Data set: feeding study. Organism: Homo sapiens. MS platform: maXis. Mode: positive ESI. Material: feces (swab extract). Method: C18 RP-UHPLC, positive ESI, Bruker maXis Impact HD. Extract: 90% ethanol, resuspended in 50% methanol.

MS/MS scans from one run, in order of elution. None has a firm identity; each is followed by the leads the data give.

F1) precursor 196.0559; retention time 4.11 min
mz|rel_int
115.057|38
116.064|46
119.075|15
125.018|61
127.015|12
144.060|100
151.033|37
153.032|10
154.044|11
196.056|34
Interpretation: Ion formula probably C8H10N3OS+. The call may need more than this one scan.

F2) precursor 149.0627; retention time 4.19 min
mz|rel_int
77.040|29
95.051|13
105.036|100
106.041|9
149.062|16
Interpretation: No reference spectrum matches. Tentative formulas, best first: C6H13O2S+ (score 0.59, explains 66%). If C6H13O2S+: main product ions: 105.036 C4H9OS+, 77.040 C3H9S+.

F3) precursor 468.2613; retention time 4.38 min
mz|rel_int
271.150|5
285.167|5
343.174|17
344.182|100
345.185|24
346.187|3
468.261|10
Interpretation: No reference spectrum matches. No confident formula.

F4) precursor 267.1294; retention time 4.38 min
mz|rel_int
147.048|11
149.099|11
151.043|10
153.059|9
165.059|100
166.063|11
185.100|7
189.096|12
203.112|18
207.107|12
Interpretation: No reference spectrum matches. No confident formula. Precursor loses C2H4O2 to 207.107, CH2O2 + H2O to 203.112.

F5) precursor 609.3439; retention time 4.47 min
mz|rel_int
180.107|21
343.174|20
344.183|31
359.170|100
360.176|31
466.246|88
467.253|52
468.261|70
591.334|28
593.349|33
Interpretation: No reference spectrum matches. Tentative formulas, best first: C37H45N4O4+ (score 0.13, explains 95%). Precursor loses H2O to 591.334.

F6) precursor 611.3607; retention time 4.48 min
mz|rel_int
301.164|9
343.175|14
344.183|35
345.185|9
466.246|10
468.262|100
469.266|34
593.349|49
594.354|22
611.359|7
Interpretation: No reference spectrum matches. Tentative formulas, best first: C37H47N4O4+ (score 0.17, explains 91%). Precursor loses H2O to 593.349.

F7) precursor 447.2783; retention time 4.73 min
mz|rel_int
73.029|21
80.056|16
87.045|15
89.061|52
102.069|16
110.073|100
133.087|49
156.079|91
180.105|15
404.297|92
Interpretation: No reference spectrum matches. No confident formula. By mass alone: 89.061 C4H9O2+, 87.045 C4H7O2+, 73.029 C3H5O2+.

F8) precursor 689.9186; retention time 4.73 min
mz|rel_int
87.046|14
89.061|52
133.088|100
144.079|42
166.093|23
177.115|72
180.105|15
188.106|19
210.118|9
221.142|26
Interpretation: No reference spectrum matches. No confident formula. By mass alone: 89.061 C4H9O2+, 87.046 C4H7O2+.
